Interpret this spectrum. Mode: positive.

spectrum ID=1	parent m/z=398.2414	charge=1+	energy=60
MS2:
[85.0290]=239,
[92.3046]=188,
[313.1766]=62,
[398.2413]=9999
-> [M+Na]+ of C21H33N3O3, probably CC(C)(C)C(=O)Nc1cc(NC(=O)C(C)(C)C)cc(NC(=O)C(C)(C)C)c1. Class: Benzene and substituted derivatives. This ion alone may not settle the call. Confidence 0.70. Eluted at 355 s.
Peaks:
- 85.0290 C4H5O2+
- 313.1766 C16H24N3NaO2+•
- 398.2413 C21H33N3NaO3+ precursor

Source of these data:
Organism or sample type: Rattus norvegicus
MS platform: Thermo Q Exactive Orbitrap
Preparation in this study: Feces (100 mg) extracted with 75% methanol, sonicated, centrifuged and filtered; reversed-phase UPLC HSS T3 column, Thermo Q Exactive Orbitrap.
Time: 2 weeks
Health: CCl4-induced liver fibrosis
Treatment: normal saline (CCl4 model control)
Material: feces
Run details: chromatography: Reversed phase; ACQUITY UPLC HSS T3 (100 x 2.1mm, 1.8um)
Title: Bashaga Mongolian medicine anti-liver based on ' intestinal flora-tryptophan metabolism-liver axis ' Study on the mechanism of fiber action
